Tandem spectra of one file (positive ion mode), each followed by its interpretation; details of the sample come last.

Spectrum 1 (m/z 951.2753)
Abundant: 335.076 [C16H15O8+]; 317.065 [C16H13O7+]; 293.102 [C15H17O6+]; 209.044 [C10H9O5+]; 167.034 [C8H7O4+]; 147.044 [C9H7O2+]
Less abundant: 771.208 [C37H39O18+]; 479.117 [C22H23O12+]; 359.077 [C18H15O8+]; 336.079; 318.067; 309.097 [C15H17O7+]; 294.104; 275.091 [C15H15O5+]; 213.090 [C14H13O2+]; 210.048; 168.036; 148.047
Low abundance: 480.118; 377.085; 331.081; 257.079; 233.044 [C12H9O5+]; 231.102 [C14H15O3+]; 195.027; 169.049 [C8H9O4+]; 163.039 [C9H7O3+]; 111.043 [C6H7O2+]
Annotation: Ion C43H51O24+, likely [M+H]+ of C43H50O24; structure open. Likely class: Flavonoids. It comes off at 295 s.

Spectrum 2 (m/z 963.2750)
Abundant: 317.065 [C16H13O7+]
Less abundant: 963.275 [C44H51O24+ (precursor)]; 802.221; 801.223 [C38H41O19+]; 479.117 [C22H23O12+]; 318.069
Low abundance: 480.119; 319.068
Annotation: [M]+ of C44H51O24; a weak lead is COc1cc(C=CC(=O)OC2C(C)OC(OCC3OC(Oc4cc5c(OC6OC(CO)C(O)C(O)C6O)cc(O)cc5[o+]c4-c4cc(O)c(O)c(OC)c4)C(O)C(O)C3O)C(O)C2O)ccc1O or something close to it. Likely class: Flavonoids. It comes off at 296 s.
Candidates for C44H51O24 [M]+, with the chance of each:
- COc1cc(C=CC(=O)OC2C(C)OC(OCC3OC(Oc4cc5c(OC6OC(CO)C(O)C(O)C6O)cc(O)cc5[o+]c4-c4cc(O)c(O)c(OC)c4)C(O)C(O)C3O)C(O)C2O)ccc1O: 0.33
- COc1ccc(C=CC(=O)OC2C(C)OC(OCC3OC(Oc4cc5c(OC6OC(CO)C(O)C(O)C6O)cc(O)cc5[o+]c4-c4cc(O)c(O)c(OC)c4)C(O)C(O)C3O)C(O)C2O)cc1O: 0.04
- COc1cc(C=CC(=O)OC2C(O)C(C)OC(OC3C(CO)OC(Oc4cc5c(OC6OC(CO)C(O)C(O)C6O)cc(O)cc5[o+]c4-c4cc(O)c(O)c(OC)c4)C(O)C3O)C2O)ccc1O: 0.04
- something else: 0.59

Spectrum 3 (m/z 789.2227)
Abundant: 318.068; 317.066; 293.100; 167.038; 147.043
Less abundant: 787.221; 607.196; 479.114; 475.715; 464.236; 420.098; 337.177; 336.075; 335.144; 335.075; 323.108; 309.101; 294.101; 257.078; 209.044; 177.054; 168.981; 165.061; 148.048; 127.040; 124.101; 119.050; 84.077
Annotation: Ion C37H41O19+, likely [M+H]+ of C37H40O19; structure open. It comes off at 296 s.

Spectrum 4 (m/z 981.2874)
Abundant: 947.279; 785.226 [C38H41O18+]; 493.131; 335.077 [C16H15O8+]; 332.081; 331.081 [C17H15O7+]; 323.111 [C16H19O7+]; 317.064 [C16H13O7+]; 293.103 [C15H17O6+]; 209.044 [C10H9O5+]; 177.055 [C10H9O3+]; 167.033 [C8H7O4+]
Less abundant: 948.284; 801.211 [C34H41O22+]; 786.232 [C38H42O18+•]; 494.136; 349.094 [C17H17O8+]; 336.078 [C23H12O3+•]; 333.088; 324.110; 318.067; 287.089 [C16H15O5+]; 213.096 [C7H17O7+]; 181.050 [C9H9O4+]; 178.055; 147.043 [C9H7O2+]; 145.027; 111.044 [C6H7O2+]
Annotation: Best ion formula, uncertain: C44H53O25+. It comes off at 299 s.

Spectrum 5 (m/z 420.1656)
Abundant: 147.044 [C9H7O2+]
Less abundant: 293.108; 177.054 [C10H9O3+]; 148.047; 119.050; 111.044 [C6H7O2+]; 95.049 [C6H7O+]
Low abundance: 359.199; 336.120; 316.130; 306.099; 302.128; 261.158; 222.116; 213.088; 202.162; 196.090; 195.029; 169.054; 168.119; 165.053 [C9H9O3+]; 145.029 [C9H5O2+]; 131.051; 118.065; 110.062; 109.028; 107.052; 83.047
Annotation: Best ion formula, uncertain: C21H26NO8+. It comes off at 301 s.

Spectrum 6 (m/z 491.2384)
Abundant: 199.144 [C10H19N2O2+]; 181.134 [C10H17N2O+]; 147.044 [C9H7O2+]
Less abundant: 491.238 [C25H35N2O8+ (precursor)]; 293.099 [C10H17N2O8+]; 200.147; 182.138; 179.120; 163.122 [C10H15N2+]; 148.047; 119.049 [C8H7O+]
Low abundance: 489.240; 489.221; 331.084; 327.164; 201.145; 197.127; 181.051; 179.076; 168.073; 147.085; 145.061; 137.107; 135.094; 111.045 [C6H7O2+]
Annotation: Best ion formula, uncertain: C25H35N2O8+. It comes off at 302 s.

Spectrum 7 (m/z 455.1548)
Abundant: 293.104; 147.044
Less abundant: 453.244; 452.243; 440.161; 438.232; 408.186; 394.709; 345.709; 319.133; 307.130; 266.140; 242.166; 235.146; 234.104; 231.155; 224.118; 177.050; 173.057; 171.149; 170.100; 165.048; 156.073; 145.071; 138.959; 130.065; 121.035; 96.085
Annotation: Best ion formula, uncertain: C21H27O11+. Much of the strong signal is not assigned to this ion. It comes off at 302 s.

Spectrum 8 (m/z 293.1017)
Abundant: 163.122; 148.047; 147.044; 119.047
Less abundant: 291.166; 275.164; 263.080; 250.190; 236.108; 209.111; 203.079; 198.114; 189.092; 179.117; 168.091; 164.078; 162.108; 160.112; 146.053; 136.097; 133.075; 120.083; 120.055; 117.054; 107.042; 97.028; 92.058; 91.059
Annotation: Best ion formula, uncertain: C15H17O6+. A better scan would help confirm this. Much of the strong signal is not assigned to this ion. It comes off at 304 s.

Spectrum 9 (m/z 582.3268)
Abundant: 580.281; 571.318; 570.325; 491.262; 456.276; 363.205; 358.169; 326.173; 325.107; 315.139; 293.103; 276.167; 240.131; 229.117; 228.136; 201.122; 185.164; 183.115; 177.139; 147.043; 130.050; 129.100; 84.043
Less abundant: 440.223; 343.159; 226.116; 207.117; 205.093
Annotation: Mass differences fit C3H9NO2 to 491.262. Small ions: 130.050 C5H8NO3+. It comes off at 307 s.

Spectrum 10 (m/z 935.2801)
Abundant: 317.066 [C16H13O7+]; 293.102 [C15H17O6+]; 193.050 [C10H9O4+]; 147.044 [C9H7O2+]
Less abundant: 933.266; 772.213; 771.208 [C37H39O18+]; 479.117 [C22H23O12+]; 411.107 [C22H19O8+]; 319.077; 318.069; 294.106; 148.047
Low abundance: 480.119; 361.090; 343.083 [C18H15O7+]; 257.079; 231.101; 169.049; 165.054; 127.039; 111.043
Annotation: Best ion formula, uncertain: C43H51O23+. It comes off at 308 s.

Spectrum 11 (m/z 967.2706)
Abundant: 323.112 [C16H19O7+]; 317.065 [C16H13O7+]; 294.104; 293.101 [C15H17O6+]; 185.044 [C8H9O5+]; 177.054 [C10H9O3+]; 167.035 [C8H7O4+]; 147.043 [C9H7O2+]
Less abundant: 333.097 [C17H17O7+]; 324.115; 319.082 [C16H15O7+]; 318.071; 309.092 [C22H13O2+]; 287.090 [C16H15O5+]; 281.098; 275.094; 257.080 [C15H13O4+]; 243.098; 213.090 [C14H13O2+]; 211.072; 207.065 [C11H11O4+]; 193.049 [C10H9O4+]; 187.072; 178.058; 165.053; 148.047; 145.026; 111.045 [C6H7O2+]
Annotation: Best ion formula, uncertain: C43H51O25+. This spectrum alone may not be enough to confirm it. It comes off at 309 s.

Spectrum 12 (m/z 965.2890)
Abundant: 801.224; 323.113 [C16H19O7+]; 318.066; 317.066 [C16H13O7+]; 294.106; 293.101 [C15H17O6+]; 185.043 [C8H9O5+]; 177.054 [C10H9O3+]; 167.035 [C8H7O4+]; 147.043 [C9H7O2+]
Less abundant: 963.274; 933.247; 839.834; 802.217 [C34H42O22+•]; 771.204; 480.117; 479.114 [C29H19O7+]; 331.081 [C17H15O7+]; 319.079 [C16H15O7+]; 287.099 [C9H19O10+]; 275.086; 243.098; 207.019; 193.046; 186.042; 178.062 [C10H10O3+•]; 148.047; 83.054
Annotation: Best ion formula, uncertain: C44H53O24+. It comes off at 310 s.

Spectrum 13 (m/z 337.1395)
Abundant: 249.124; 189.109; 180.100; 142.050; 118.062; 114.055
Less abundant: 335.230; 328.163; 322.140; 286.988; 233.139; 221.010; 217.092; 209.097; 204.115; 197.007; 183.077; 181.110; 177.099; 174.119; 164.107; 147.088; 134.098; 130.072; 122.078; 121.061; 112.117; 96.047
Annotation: Small ions: 142.050 C6H8NO3+, 114.055 C5H8NO2+. Formula candidates: C16H21N2O6+ 0.20. It comes off at 315 s.

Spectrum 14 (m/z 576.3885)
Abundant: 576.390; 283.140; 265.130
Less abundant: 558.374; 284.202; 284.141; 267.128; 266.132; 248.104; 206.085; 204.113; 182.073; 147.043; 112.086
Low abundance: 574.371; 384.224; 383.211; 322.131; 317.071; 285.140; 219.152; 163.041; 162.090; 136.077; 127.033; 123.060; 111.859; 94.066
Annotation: Small ions: 136.077 C8H10NO+, 94.066 C6H8N+. It comes off at 317 s.

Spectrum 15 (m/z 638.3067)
Abundant: 638.306 [C34H44N3O9+ (precursor)]; 475.258 [C29H35N2O4+]; 474.260; 457.247 [C29H33N2O3+]; 456.249 [C25H34N3O5+]; 293.186 [C16H25N2O3+]; 223.115; 222.112 [C12H16NO3+]
Less abundant: 636.296; 458.256; 417.205 [C27H29O4+]; 317.063; 294.192; 236.128 [C13H18NO3+]; 221.126; 147.042 [C7H5N3O+•]; 123.046; 112.115; 96.081 [C6H10N+]
Low abundance: 620.290; 475.166; 457.165; 347.170 [C16H27O8+]; 310.210 [C16H28N3O3+]; 293.101; 290.113 [C14H16N3O4+]; 148.051 [C7H6N3O+]; 138.060
Annotation: [M+H]+ of C34H43N3O9; best candidate, uncertain: O=C(CCc1ccc(O)c(O)c1)NCCCCN(CCCNC(=O)CCc1ccc(O)c(O)c1)C(=O)CCc1ccc(O)c(O)c1. It comes off at 318 s.
Candidates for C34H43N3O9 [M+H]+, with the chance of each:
- O=C(CCc1ccc(O)c(O)c1)NCCCCN(CCCNC(=O)CCc1ccc(O)c(O)c1)C(=O)CCc1ccc(O)c(O)c1: 0.57
- something else: 0.43

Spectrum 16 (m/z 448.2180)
Abundant: 414.337; 233.119 [C14H17O3+]; 215.105 [C14H15O2+]; 191.106 [C12H15O2+]; 187.110 [C13H15O+]; 174.104 [C12H14O+•]; 163.111 [C11H15O+]; 145.104
Less abundant: 445.237; 415.336; 369.223; 328.134; 235.132 [C14H19O3+]; 222.109; 209.116 [C12H17O3+]; 205.119; 177.125; 177.097; 173.093; 172.088 [C12H12O+•]; 171.066 [C8H11O4+]; 159.117 [C12H15+]; 151.071; 146.137; 143.070 [C7H11O3+]; 137.070; 97.066; 97.029 [C5H5O2+]
Annotation: Best ion formula, uncertain: C20H34NO10+. It comes off at 321 s.

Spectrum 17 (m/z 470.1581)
Abundant: 395.127 [C18H23N2O6S+ loss of C2H5NO2]; 238.089 [C12H16NO2S+]; 192.102 [C11H14NO2+]; 182.027 [C8H8NO2S+]
Less abundant: 398.344; 396.130; 342.119; 341.115 [C15H21N2O5S+]; 304.102; 285.055 [C11H13N2O5S+]; 271.123 [C19H15N2+]; 240.089 [C8H18NO5S+]; 239.094; 222.094 [C12H16NOS+]; 209.064; 204.102 [C12H14NO2+]; 195.049 [C6H11O7+]; 193.103; 193.067 [C11H13OS+]; 189.079; 183.028; 181.018; 155.082 [C7H11N2O2+]; 153.065 [C7H9N2O2+]; 136.035; 130.048
Low abundance: 205.106; 149.049
Annotation: Ion C20H28N3O8S+, likely [M+H]+ of C20H27N3O8S; structure open. It comes off at 328 s.

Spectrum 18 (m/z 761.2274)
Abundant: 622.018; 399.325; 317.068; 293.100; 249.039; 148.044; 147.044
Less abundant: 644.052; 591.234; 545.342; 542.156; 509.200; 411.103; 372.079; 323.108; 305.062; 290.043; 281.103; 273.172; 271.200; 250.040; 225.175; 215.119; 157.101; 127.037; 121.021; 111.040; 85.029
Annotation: Small ions: 157.101 C12H13+, 85.029 C4H5O2+. It comes off at 328 s.

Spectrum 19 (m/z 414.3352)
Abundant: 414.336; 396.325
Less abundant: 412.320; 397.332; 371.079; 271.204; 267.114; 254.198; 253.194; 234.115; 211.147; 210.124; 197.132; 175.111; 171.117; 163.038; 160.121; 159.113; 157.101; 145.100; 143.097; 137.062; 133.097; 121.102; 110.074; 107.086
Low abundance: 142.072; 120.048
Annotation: Ion formula C27H44NO2+; adduct and structure open. It comes off at 334 s.

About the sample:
Source: Solanum tuberosum
MS platform: maXis Impact
Preparation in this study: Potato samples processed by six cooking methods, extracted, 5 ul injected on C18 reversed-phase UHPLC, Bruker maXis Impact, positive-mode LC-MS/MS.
This injection: material: potato tuber; treatment: Chips; method: C18 reversed-phase, positive polarity, maXis Impact; strain: Purple Majesty; flesh color: Purple
Study: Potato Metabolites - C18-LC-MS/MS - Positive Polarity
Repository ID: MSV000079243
